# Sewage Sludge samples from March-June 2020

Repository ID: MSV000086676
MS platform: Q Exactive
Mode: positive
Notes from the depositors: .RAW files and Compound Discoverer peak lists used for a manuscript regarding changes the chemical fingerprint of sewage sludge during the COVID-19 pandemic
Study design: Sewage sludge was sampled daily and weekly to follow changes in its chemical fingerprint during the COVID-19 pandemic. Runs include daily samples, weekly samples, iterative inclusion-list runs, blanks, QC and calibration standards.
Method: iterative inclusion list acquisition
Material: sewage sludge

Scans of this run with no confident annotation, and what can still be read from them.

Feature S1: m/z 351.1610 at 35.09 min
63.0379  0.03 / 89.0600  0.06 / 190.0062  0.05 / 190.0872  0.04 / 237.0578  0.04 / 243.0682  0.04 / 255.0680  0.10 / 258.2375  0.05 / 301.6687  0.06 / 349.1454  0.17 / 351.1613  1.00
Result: By mass alone: 89.0600 C4H9O2+. Often a marker: 89.0600 (polyethylene glycol unit); isomers are possible. Ranked ion formulas (unconfirmed): C13H28N4O3PS+ (74% of fragment height). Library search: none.

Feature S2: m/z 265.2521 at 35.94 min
55.0552  0.26 C4H7+ / 57.0708  0.18 C4H9+ / 67.0549  0.21 C5H7+ / 69.0707  0.51 C5H9+ / 71.0864  0.08 C5H11+ / 79.0550  0.08 C6H7+ / 81.0705  0.34 C6H9+ / 83.0860  0.49 C6H11+ / 93.0705  0.11 C7H9+ / 95.0858  0.47 C7H11+ / 97.0653  0.10 C6H9O+ / 97.1017  0.38 C7H13+ / 107.0859  0.16 C8H11+ / 109.1015  0.26 C8H13+ / 111.1172  0.18 C8H15+ / 121.1013  0.26 C9H13+ / 123.1169  0.12 C9H15+ / 135.1169  0.23 C10H15+ / 149.1323  0.17 C11H17+ / 163.1479  0.10 C12H19+ / 247.2412  0.61 / 265.2519  1.00 C18H33O+ precursor
Result: Composition C18H33O+; not identified further. (p = 1.00)

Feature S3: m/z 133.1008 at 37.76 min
62.9301  0.06 / 88.0222  0.19 / 89.0028  0.13 / 91.0548  0.60 C7H7+ (loss of C3H6) / 92.0115  0.15 / 98.0081  0.07 / 105.0703  0.76 C8H9+ (loss of C2H4) / 119.9571  0.06 / 133.1010  1.00 C10H13+ precursor
Result: Ion C10H13+, likely [M+H-H2O]+ of C10H14O; structure open. This scan alone may not settle the call. (p = 0.79)

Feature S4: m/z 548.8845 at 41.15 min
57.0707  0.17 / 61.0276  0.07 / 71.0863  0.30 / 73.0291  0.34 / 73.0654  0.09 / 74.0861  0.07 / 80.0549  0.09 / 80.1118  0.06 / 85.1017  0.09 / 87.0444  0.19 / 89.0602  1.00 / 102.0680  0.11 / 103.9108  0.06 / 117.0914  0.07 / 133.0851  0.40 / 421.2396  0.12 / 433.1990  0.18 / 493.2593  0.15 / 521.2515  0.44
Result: By mass alone: 117.0914 C6H13O2+, 89.0602 C4H9O2+, 87.0444 C4H7O2+, 85.1017 C6H13+, 73.0654 C4H9O+, 73.0291 C3H5O2+. Often a marker: 89.0602 (polyethylene glycol unit); isomers are possible. No confident formula. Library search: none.

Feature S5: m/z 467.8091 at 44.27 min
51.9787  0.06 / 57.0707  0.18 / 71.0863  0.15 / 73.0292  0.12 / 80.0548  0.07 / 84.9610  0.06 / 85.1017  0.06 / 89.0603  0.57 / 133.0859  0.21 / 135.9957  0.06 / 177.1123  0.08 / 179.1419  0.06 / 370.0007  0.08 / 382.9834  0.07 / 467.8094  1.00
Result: By mass alone: 133.0859 C6H13O3+, 89.0603 C4H9O2+, 85.1017 C6H13+. Often a marker: 133.0859 (polyethylene glycol unit), 89.0603 (polyethylene glycol unit); isomers are possible. No confident formula. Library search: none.

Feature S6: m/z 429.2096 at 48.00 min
65.0280  0.02 / 82.0503  0.03 / 92.0112  0.10 / 100.9672  0.03 CH2NaO2S+ / 181.9404  0.03 / 192.9850  0.03 / 204.9599  0.05 C4H6NaO4S2+ / 220.0110  0.03 / 317.0855  0.24 C12H22NaO4S2+ / 429.2095  1.00 C20H38NaO4S2+ precursor
Result: Ion C20H38NaO4S2+, likely [M+Na]+ of C20H38O4S2; structure open. This ion alone may not settle the call. (p = 0.83)

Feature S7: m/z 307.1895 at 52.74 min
57.0707  0.07 C4H9+ / 70.0330  0.05 / 71.0862  0.12 C5H11+ / 73.0381  0.06 / 85.1020  0.12 C6H13+ / 92.0121  0.13 / 137.8336  0.06 / 137.8436  0.06 / 149.0231  1.00 C8H5O3+ / 160.8456  0.05 / 214.1495  0.06 / 255.2029  0.06
Result: Ion C18H27O4+, likely [M+H]+ of C18H26O4; structure open. This scan alone may not settle the call. (p = 0.73).
Structure candidates for C18H26O4 [M+H]+, most likely first: Dipentyl phthalate, CCCCCOC(=O)c1ccccc1C(=O)OCCCCC (22%); 2-{[(6-ethyloctyl)oxy]carbonyl}benzoic acid, CCC(CC)CCCCCOC(=O)c1ccccc1C(=O)O (3%); CCCCOC(=O)c1ccccc1C(=O)OCC(CC)CC (3%); other (72%)

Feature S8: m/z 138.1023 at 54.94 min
56.0378  0.18 / 56.0504  1.00 C3H6N+ (loss of C4H6N2) / 69.0454  0.11 C3H5N2+ (loss of C4H7N) / 111.0557  0.10 / 138.1024  0.84 C7H12N3+ precursor
Result: Ion C7H12N3+, likely [M+H]+ of C7H11N3; structure open. This scan alone may not settle the call. (p = 0.72)
